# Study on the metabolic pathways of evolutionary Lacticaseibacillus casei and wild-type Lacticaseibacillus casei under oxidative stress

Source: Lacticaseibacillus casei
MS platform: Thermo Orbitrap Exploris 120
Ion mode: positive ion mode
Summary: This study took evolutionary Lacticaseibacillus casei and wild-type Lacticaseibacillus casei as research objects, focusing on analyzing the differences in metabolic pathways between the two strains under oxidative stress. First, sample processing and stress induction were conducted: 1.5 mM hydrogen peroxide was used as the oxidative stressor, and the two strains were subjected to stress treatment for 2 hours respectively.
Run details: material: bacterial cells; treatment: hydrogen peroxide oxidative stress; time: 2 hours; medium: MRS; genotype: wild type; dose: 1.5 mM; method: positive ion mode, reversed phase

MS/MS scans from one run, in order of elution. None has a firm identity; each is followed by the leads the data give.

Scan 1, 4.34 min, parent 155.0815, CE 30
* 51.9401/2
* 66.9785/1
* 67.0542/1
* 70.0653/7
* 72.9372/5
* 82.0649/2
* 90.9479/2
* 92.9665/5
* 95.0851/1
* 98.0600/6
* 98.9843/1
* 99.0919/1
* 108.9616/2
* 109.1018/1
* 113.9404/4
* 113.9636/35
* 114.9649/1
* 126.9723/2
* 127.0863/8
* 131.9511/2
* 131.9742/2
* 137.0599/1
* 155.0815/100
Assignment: Ion formula C7H11N2O2+; adduct and structure open.

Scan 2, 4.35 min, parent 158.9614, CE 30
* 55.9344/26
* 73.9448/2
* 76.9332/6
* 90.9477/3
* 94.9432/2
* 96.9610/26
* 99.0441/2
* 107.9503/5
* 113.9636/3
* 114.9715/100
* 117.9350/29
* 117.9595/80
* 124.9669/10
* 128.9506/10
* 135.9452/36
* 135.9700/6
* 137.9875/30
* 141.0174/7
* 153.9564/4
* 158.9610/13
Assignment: Reads as inorganic or metal-containing ion.

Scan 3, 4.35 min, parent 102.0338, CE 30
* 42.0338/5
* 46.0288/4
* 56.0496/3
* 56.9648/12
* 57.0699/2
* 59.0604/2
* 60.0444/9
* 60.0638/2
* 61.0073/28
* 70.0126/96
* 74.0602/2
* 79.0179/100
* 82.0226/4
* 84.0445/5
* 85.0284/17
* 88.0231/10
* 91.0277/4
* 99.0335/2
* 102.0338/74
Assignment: Unassigned.

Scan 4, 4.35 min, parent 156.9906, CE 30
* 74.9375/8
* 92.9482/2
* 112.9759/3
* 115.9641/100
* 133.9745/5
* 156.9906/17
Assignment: Reads as inorganic or metal-containing ion.

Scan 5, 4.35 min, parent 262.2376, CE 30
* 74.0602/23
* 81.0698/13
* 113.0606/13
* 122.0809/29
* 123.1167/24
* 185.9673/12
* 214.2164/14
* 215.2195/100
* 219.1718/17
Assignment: Ion formula C14H32NO3+; adduct and structure open. This scan alone may not settle the call. Much of the strong signal is not assigned to this ion.

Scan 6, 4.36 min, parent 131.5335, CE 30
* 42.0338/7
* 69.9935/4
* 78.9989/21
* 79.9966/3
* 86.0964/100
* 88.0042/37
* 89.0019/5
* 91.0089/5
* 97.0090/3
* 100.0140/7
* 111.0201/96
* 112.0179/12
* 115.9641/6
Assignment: Unknown. The spectrum may be mixed.

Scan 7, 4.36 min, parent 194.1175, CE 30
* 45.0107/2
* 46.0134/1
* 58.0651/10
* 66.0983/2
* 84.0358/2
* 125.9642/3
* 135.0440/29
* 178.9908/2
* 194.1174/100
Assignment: Mass differences fit C3H9N to 135.0440. Small ions: 58.0651 C3H8N+.

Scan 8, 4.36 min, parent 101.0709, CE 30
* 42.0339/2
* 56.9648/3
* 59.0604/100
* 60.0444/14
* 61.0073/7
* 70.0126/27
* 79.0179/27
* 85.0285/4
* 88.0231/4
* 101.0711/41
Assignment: Mass differences fit C2H2O to 59.0604. Small ions: 60.0444 C2H6NO+, 59.0604 C2H7N2+. Tentative formulas, best first: C4H9N2O+, score 0.45. The spectrum may be mixed.
